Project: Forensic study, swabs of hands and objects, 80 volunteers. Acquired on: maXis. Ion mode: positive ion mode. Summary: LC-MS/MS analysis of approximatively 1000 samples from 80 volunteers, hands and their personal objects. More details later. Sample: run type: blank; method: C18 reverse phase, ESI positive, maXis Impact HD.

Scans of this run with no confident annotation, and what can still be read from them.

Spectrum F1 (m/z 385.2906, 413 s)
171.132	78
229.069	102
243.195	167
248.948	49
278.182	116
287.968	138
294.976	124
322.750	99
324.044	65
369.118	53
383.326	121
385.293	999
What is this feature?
Tentative composition C20H42NaO5+. Another ion of the same compound would help confirm this.

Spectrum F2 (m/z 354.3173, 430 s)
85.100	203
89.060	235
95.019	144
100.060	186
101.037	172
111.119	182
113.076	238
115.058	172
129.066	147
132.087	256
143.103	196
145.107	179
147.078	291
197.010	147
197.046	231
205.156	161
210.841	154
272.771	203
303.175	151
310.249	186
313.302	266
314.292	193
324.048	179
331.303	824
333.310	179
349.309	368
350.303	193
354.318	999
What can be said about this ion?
Unknown.

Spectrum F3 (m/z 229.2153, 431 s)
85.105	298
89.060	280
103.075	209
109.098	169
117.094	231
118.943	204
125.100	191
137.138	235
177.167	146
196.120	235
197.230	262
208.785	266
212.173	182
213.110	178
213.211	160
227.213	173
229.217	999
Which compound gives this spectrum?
Ion C14H29O2+, likely [M+H]+ of C14H28O2; structure open. Some main peaks are unassigned, so the spectrum may be mixed.

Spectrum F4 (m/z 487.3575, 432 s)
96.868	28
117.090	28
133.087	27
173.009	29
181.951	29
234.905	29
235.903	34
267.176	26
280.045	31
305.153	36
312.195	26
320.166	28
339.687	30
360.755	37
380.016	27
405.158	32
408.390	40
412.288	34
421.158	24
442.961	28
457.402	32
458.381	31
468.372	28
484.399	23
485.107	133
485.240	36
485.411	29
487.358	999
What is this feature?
Tentative composition C25H52NaO7+. Another ion of the same compound would help confirm this.

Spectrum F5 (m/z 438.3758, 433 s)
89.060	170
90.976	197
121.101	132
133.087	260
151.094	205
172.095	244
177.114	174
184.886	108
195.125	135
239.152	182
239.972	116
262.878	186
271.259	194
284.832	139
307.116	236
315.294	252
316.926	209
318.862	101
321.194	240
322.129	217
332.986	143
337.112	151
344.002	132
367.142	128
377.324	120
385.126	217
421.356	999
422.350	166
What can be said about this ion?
Tentative composition C23H52NO6+. A better scan would help confirm this. Some main peaks are unassigned, so the spectrum may be mixed.

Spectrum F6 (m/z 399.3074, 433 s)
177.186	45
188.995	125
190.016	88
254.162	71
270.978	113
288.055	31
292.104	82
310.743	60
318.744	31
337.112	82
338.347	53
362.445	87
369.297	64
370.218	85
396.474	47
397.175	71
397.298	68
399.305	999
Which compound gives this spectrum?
Ion formula C21H44NaO5+; adduct and structure open. Another ion of the same compound would help confirm this.

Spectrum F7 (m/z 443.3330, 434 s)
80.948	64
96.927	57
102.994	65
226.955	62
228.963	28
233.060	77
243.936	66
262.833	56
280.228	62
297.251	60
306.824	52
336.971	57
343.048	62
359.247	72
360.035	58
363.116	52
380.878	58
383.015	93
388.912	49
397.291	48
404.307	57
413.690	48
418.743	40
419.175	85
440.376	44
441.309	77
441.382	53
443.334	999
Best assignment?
Ion formula C23H48NaO6+; adduct and structure open. Another ion of the same compound would help confirm this.

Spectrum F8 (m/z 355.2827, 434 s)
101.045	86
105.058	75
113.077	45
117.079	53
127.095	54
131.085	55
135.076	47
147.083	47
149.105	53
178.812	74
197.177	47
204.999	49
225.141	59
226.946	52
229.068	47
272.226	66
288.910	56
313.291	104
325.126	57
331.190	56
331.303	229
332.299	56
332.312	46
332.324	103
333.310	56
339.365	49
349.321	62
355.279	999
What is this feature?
Unknown.

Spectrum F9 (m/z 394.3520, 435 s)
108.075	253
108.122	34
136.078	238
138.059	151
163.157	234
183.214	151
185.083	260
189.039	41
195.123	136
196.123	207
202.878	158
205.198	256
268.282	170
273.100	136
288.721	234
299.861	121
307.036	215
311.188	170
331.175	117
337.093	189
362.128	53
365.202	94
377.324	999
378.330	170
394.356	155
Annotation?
Ion formula C21H48NO5+; adduct and structure open. A better scan would help confirm this. Some main peaks are unassigned, so the spectrum may be mixed.

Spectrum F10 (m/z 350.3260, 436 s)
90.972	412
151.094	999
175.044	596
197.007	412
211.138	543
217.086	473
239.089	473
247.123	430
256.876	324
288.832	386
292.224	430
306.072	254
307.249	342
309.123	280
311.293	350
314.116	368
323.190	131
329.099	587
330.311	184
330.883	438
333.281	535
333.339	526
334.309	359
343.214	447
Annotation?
Ion formula C19H44NO4+; adduct and structure open. A better scan would help confirm this. Some main peaks are unassigned, so the spectrum may be mixed.

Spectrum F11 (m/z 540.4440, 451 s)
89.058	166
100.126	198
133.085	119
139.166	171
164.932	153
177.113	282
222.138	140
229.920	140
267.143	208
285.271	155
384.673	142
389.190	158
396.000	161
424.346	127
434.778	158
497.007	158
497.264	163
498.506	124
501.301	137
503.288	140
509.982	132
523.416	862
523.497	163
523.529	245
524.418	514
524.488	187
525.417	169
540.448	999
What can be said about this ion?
Tentative composition C28H62NO8+. A better scan would help confirm this. Some main peaks are unassigned, so the spectrum may be mixed.

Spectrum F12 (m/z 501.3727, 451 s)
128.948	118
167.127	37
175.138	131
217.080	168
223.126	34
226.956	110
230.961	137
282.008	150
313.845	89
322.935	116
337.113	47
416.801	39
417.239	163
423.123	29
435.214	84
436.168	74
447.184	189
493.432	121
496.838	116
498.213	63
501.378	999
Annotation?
Tentative composition C26H54NaO7+. Another ion of the same compound would help confirm this. Some main peaks are unassigned, so the spectrum may be mixed.

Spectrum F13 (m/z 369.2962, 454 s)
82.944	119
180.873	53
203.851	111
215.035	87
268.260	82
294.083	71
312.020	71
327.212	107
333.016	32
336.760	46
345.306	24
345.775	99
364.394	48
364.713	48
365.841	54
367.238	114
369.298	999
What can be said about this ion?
Tentative composition C20H42NaO4+. Another ion of the same compound would help confirm this.

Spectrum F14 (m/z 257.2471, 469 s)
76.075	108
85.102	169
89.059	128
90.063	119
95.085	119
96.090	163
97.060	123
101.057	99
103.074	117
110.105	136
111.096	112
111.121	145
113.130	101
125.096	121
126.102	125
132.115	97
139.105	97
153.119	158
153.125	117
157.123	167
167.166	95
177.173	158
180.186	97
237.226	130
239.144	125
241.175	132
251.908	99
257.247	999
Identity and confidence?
Tentative composition C16H33O2+.

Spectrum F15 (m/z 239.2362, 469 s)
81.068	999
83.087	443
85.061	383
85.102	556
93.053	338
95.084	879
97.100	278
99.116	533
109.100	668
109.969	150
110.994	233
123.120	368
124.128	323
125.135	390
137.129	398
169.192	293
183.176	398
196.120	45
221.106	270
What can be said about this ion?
Ion formula C16H31O+; adduct and structure open. A better scan would help confirm this.

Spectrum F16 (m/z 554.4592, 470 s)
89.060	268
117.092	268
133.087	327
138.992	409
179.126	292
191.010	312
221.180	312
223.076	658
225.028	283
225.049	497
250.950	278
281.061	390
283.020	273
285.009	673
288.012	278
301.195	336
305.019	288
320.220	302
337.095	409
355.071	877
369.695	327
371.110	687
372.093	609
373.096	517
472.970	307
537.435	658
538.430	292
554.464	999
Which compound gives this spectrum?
Losses from the precursor: NH3 to 537.435.

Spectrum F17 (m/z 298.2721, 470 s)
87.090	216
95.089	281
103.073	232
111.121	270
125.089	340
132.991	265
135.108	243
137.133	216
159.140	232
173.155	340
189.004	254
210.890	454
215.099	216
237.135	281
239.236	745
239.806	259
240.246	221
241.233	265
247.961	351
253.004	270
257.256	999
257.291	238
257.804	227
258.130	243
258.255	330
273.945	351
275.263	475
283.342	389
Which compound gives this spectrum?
Tentative composition C18H36NO2+. Some main peaks are unassigned, so the spectrum may be mixed.

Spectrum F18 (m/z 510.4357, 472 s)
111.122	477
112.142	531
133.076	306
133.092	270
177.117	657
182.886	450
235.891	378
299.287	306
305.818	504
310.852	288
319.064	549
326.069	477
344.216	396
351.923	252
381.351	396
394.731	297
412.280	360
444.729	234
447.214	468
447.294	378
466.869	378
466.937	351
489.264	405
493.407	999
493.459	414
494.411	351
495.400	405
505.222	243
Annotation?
Tentative composition C27H60NO7+. A better scan would help confirm this. Some main peaks are unassigned, so the spectrum may be mixed.

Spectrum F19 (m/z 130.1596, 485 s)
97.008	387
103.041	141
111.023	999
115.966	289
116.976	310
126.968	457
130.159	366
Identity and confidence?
Tentative composition C8H20N+. A better scan would help confirm this. Some main peaks are unassigned, so the spectrum may be mixed.
